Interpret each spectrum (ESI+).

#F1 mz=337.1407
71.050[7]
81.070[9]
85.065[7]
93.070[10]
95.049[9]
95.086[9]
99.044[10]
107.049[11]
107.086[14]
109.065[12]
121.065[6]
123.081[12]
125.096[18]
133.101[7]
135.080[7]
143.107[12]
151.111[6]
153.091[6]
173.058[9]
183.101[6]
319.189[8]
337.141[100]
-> Ion C19H22NaO4+, likely [M+Na]+ of C19H22O4; structure open. Confidence 0.82. RT = 162 s.
Peak assignments: m/z 337.141 C19H22NaO4+ precursor | m/z 183.101 C10H15O3+ | m/z 173.058 C9H10NaO2+ | m/z 153.091 C9H13O2+ | m/z 151.111 C10H15O+ | m/z 143.107 C8H15O2+ | m/z 135.080 C9H11O+ | m/z 133.101 C10H13+ | m/z 125.096 C8H13O+ | m/z 123.081 C8H11O+ | m/z 121.065 C8H9O+ | m/z 109.065 C7H9O+ | m/z 107.086 C8H11+ | m/z 107.049 C7H7O+ | m/z 99.044 C5H7O2+ | m/z 95.086 C7H11+ | m/z 95.049 C6H7O+ | m/z 93.070 C7H9+ | m/z 85.065 C5H9O+ | m/z 81.070 C6H9+ | m/z 71.050 C4H7O+

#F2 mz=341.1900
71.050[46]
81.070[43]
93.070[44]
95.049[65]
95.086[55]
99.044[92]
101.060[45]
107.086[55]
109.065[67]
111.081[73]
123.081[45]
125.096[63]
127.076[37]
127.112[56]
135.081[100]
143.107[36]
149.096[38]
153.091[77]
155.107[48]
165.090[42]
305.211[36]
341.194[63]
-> Small ions: 155.107 C9H15O2+, 149.096 C10H13O+, 143.107 C8H15O2+, 127.076 C7H11O2+, 125.096 C8H13O+, 107.086 C8H11+, 95.086 C7H11+, 93.070 C7H9+, 81.070 C6H9+, 71.050 C4H7O+. Formula candidates: C17H29N2O3S+ 0.10. RT = 163 s

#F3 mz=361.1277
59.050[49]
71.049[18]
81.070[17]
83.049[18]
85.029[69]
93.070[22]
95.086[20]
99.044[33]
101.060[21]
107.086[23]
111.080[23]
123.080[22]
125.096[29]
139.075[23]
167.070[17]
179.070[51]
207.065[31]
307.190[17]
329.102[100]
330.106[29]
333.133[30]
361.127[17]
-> Best ion formula, uncertain: C19H21O7+. This spectrum alone may not be enough to confirm it. Confidence 0.55. RT = 165 s.
Peak assignments: m/z 361.127 C19H21O7+ precursor | m/z 333.133 C18H21O6+ loss of CO | m/z 329.102 C18H17O6+ loss of CH4O | m/z 207.065 C11H11O4+ | m/z 179.070 C10H11O3+ | m/z 167.070 C9H11O3+ | m/z 139.075 C8H11O2+ | m/z 125.096 C8H13O+ | m/z 123.080 C8H11O+ | m/z 111.080 C7H11O+ | m/z 107.086 C8H11+ | m/z 101.060 C5H9O2+ | m/z 99.044 C5H7O2+ | m/z 95.086 C7H11+ | m/z 93.070 C7H9+ | m/z 85.029 C4H5O2+ | m/z 83.049 C5H7O+ | m/z 81.070 C6H9+ | m/z 71.049 C4H7O+ | m/z 59.050 C3H7O+

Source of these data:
Organism or sample type: Homo sapiens
Mass spectrometer: Q Exactive
Study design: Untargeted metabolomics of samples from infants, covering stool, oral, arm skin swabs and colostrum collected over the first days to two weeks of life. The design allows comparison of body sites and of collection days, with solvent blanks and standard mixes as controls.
Time: day 4
Extract: ethanol-water (9:1)
Material: arm skin swab
Method: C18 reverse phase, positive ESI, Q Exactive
Keywords: SEED, untargeted metabolomics, fecal
